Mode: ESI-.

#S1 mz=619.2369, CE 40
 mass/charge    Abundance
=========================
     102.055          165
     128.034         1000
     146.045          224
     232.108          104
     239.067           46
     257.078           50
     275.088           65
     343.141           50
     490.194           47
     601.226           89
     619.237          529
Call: Ranked ion formulas (unconfirmed): C26H39N2O15-, score 0.13. It comes off at 295 s.

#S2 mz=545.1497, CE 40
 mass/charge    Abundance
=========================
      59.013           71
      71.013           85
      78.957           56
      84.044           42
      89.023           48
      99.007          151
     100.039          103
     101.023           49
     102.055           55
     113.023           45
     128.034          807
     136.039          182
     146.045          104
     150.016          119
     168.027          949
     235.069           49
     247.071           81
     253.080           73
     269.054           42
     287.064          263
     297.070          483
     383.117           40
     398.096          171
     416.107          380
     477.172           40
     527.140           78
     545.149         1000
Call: C22H26N4NaO11-; most likely C22H28N4O11 as [M+Na-2H]-. No structure assigned. This ion alone may not settle the call. (p = 0.86). It comes off at 296 s.
Peaks:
- m/z 545.149 C22H26N4NaO11- (precursor)
- m/z 527.140 C22H24N4NaO10- (loss of H2O)
- m/z 146.045 C5H8NO4-
- m/z 136.039 C7H6NO2-
- m/z 128.034 C5H6NO3-
- m/z 100.039 C4H6NO2-
- m/z 99.007 C4H3O3-
- m/z 84.044 C4H6NO-
- m/z 71.013 C3H3O2-
- m/z 59.013 C2H3O2-

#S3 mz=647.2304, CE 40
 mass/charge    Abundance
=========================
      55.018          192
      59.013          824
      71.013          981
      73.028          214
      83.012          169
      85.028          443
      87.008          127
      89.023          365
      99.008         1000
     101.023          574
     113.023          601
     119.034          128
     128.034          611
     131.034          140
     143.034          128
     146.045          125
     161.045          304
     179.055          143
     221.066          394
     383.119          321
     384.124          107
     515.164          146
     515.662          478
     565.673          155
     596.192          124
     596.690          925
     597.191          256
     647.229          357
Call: Not annotated. It comes off at 294 s.

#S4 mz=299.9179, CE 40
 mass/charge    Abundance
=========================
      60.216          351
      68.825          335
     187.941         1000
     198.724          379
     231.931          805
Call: Reads as inorganic or metal-containing ion. A better scan would help confirm this. (p = 0.78). It comes off at 290 s.

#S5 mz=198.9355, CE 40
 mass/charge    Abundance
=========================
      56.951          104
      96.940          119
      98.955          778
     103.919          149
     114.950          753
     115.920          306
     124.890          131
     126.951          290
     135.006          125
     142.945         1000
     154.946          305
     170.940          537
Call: Reads as inorganic or metal-containing ion. (p = 0.80) The spectrum may be mixed. It comes off at 289 s.

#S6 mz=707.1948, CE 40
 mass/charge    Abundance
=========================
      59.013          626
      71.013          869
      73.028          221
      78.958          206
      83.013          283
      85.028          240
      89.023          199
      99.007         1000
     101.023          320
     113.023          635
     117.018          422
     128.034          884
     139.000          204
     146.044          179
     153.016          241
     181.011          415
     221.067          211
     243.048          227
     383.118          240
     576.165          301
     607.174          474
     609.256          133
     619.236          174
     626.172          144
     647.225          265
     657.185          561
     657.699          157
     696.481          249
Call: No confident match or formula. The spectrum may be mixed. It comes off at 295 s.

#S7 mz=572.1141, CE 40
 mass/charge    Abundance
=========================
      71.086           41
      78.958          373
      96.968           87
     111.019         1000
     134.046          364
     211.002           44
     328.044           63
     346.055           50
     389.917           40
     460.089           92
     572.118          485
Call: [M-H]- of C19H24N7O12P; a weak lead is Uridylyladenosine, Nc1ncnc2c1ncn2C1OC(COP(=O)(O)OC2C(CO)OC(n3ccc(=O)[nH]c3=O)C2O)C(O)C1O or something close to it. (p = 0.52). It comes off at 289 s.
Ranked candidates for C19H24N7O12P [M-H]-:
- Nc1ncnc2c1ncn2C1OC(CO)C(OP(=O)(O)OCC2OC(n3ccc(=O)[nH]c3=O)C(O)C2O)C1O: 18%
- Uridylyladenosine, Nc1ncnc2c1ncn2C1OC(COP(=O)(O)OC2C(CO)OC(n3ccc(=O)[nH]c3=O)C2O)C(O)C1O: 16%
- Nc1ncnc2c1ncn2C1OC(COP(=O)(O)OC2C(O)C(CO)OC2n2ccc(O)nc2=O)C(O)C1O: 8%
- not listed: 58%
Peaks:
- m/z 572.118 C19H23N7O12P- (precursor)
- m/z 111.019 C4H3N2O2-
- m/z 96.968 H2O4P-
- m/z 78.958 O3P-
- m/z 71.086 C5H11-

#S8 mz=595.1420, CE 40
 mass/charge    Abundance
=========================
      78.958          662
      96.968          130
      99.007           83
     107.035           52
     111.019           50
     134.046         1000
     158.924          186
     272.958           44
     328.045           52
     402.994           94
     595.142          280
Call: [M-H]- of C20H25N10O10P; a weak lead is Nc1ncnc2c1ncn2C1OC(COP(=O)(O)OC2C(CO)OC(n3cnc4c(N)ncnc43)C2O)C(O)C1O or something close to it. Likely class: Purine nucleotides. A better scan would help confirm this. (p = 0.52) The spectrum may be mixed. It comes off at 292 s.
Ranked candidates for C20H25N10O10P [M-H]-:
- Nc1ncnc2c1ncn2C1OC(COP(=O)(O)OC2C(CO)OC(n3cnc4c(N)ncnc43)C2O)C(O)C1O: 37%
- Nc1ncnc2c1ncn2C1OC(COP(=O)(O)OCC2OC(n3cnc4c(N)ncnc43)C(O)C2O)C(O)C1O: 8%
- Nc1ncnc2c1ncn2C1OC(COP(=O)(O)OC2C(O)C(CO)OC2n2cnc3c(N)ncnc32)C(O)C1O: 8%
- COC1OC(n2cnc3c(N)ncnc32)C(O)C1OP(=O)(O)OCC1OC(n2cnc3c(N)ncnc32)C(O)C1O: 5%
- not listed: 42%
Peaks:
- m/z 595.142 C20H24N10O10P- (precursor)
- m/z 111.019 C4H3N2O2-
- m/z 99.007 C4H3O3-
- m/z 96.968 H2O4P-
- m/z 78.958 O3P-

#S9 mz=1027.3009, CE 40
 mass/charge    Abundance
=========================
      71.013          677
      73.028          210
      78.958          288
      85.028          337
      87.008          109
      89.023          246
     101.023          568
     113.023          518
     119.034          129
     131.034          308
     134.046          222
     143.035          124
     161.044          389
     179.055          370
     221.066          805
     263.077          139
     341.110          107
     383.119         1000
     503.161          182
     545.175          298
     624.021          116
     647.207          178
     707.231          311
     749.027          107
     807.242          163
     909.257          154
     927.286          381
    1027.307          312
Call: No confident match or formula. It comes off at 296 s.

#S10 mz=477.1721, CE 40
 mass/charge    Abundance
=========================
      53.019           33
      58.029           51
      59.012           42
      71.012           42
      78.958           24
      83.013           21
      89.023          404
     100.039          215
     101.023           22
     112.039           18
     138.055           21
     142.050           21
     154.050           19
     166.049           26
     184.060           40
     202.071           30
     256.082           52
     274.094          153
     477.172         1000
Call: [M-H]- of C19H30N2O12; best candidate, uncertain: (NAG)(anNAM)-None, CC(=O)NC1C(OC2C3COC(O3)C(NC(C)=O)C2OC(C)C(=O)O)OC(CO)C(O)C1O. (p = 0.65). It comes off at 297 s.
Ranked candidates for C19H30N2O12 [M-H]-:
- (NAG)(anNAM)-None, CC(=O)NC1C(OC2C3COC(O3)C(NC(C)=O)C2OC(C)C(=O)O)OC(CO)C(O)C1O: 65%
- not listed: 35%
Peaks:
- m/z 477.172 C19H29N2O12- (precursor)
- m/z 274.094 C11H16NO7-
- m/z 256.082 C11H14NO6-
- m/z 202.071 C8H12NO5-
- m/z 184.060 C8H10NO4-
- m/z 166.049 C8H8NO3-
- m/z 154.050 C7H8NO3-
- m/z 142.050 C6H8NO3-
- m/z 138.055 C7H8NO2-
- m/z 112.039 C5H6NO2-
- m/z 101.023 C4H5O3-
- m/z 100.039 C4H6NO2-
- m/z 89.023 C3H5O3-
- m/z 83.013 C4H3O2-
- m/z 71.012 C3H3O2-
- m/z 59.012 C2H3O2-
- m/z 58.029 C2H4NO-

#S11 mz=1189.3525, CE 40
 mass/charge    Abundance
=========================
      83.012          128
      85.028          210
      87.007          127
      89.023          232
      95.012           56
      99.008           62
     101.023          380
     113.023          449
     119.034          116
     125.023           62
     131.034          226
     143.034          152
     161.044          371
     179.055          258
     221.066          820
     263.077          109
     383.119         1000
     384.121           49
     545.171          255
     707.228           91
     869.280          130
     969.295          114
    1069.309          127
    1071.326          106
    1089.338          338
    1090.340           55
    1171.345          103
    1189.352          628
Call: Mass differences fit H2O to 1171.345. It comes off at 295 s.

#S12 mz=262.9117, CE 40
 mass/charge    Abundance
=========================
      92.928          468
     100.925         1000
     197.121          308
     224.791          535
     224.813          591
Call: Reads as inorganic or metal-containing ion. (p = 0.65) The spectrum may be mixed. It comes off at 288 s.

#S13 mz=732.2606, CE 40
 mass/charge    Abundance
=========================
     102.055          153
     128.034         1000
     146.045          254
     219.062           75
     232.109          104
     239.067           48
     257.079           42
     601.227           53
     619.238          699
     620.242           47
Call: No confident match or formula. It comes off at 294 s.

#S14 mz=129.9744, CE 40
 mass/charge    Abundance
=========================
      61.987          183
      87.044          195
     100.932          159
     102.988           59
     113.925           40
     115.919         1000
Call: Reads as inorganic or metal-containing ion. (p = 0.80) The spectrum may be mixed. It comes off at 289 s.

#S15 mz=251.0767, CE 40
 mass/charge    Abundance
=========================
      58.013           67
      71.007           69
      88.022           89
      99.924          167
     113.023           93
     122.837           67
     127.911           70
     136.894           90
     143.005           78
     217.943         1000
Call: Reads as inorganic or metal-containing ion. A better scan would help confirm this. (p = 0.78). It comes off at 289 s.

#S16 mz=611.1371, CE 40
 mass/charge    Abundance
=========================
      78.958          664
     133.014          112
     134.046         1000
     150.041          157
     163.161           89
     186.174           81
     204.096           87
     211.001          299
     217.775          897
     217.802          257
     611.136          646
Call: [M-H]- of C20H25N10O11P; a weak lead is Nc1nc2c(ncn2C2OC(CO)C(O)C2OP(=O)(O)OCC2OC(n3cnc4c(N)ncnc43)C(O)C2O)c(=O)[nH]1 or something close to it. Likely class: Purine nucleotides. (p = 0.51). It comes off at 290 s.
Ranked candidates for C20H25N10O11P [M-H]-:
- Nc1nc2c(ncn2C2OC(CO)C(O)C2OP(=O)(O)OCC2OC(n3cnc4c(N)ncnc43)C(O)C2O)c(=O)[nH]1: 16%
- Nc1nc2c(ncn2C2OC(COP(=O)(O)OC3C(CO)OC(n4cnc5c(N)ncnc54)C3O)C(O)C2O)c(=O)[nH]1: 16%
- Nc1nc2c(ncn2C2OC(CO)C(OP(=O)(O)OCC3OC(n4cnc5c(N)ncnc54)C(O)C3O)C2O)c(=O)[nH]1: 8%
- not listed: 60%
Peaks:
- m/z 611.136 C20H24N10O11P- (precursor)
- m/z 78.958 O3P-

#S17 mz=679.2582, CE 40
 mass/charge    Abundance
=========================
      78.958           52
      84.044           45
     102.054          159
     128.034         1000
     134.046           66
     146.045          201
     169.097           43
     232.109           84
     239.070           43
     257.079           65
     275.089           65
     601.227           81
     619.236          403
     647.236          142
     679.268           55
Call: Mass differences fit C2H4O2 to 619.236. It comes off at 297 s.

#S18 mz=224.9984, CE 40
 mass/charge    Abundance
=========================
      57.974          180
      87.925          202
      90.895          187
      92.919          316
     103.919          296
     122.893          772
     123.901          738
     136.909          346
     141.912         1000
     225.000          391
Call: Reads as inorganic or metal-containing ion. (p = 0.80) The spectrum may be mixed. It comes off at 288 s.

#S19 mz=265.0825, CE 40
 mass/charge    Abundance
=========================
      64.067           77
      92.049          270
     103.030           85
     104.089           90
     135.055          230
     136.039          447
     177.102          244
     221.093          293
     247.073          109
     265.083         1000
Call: Likely Aminobenzoyl-glutamate, Nc1ccc(C(=O)NC(CCC(=O)O)C(=O)O)cc1 (C12H14N2O5, [M-H]-). Likely class: Carboxylic acids and derivatives. (p = 0.89). It comes off at 293 s.
Ranked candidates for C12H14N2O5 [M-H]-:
- Aminobenzoyl-glutamate, Nc1ccc(C(=O)NC(CCC(=O)O)C(=O)O)cc1: 89%
- 2-[(3-aminobenzoyl)amino]pentanedioic acid, Nc1cccc(C(=O)NC(CCC(=O)O)C(=O)O)c1: 5%
- not listed: 6%
Peaks:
- m/z 265.083 C12H13N2O5- (precursor)
- m/z 247.073 C12H11N2O4- (loss of H2O)
- m/z 221.093 C11H13N2O3- (loss of CO2)
- m/z 177.102 C10H13N2O- (loss of C2O4)
- m/z 136.039 C7H6NO2-
- m/z 135.055 C7H7N2O- (*NC(=O)c1ccc(N)cc1)
- m/z 92.049 C6H6N- (*c1ccc(N)cc1)

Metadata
Species: Edwardsiella tarda
MS platform: Agilent 6470A
Sample: strain: ATCC 15947; time: 5 h; material: Bacterial cells; medium: M9 minimal medium; treatment: exogenous L-arginine; sample source: Wild-type
Dataset: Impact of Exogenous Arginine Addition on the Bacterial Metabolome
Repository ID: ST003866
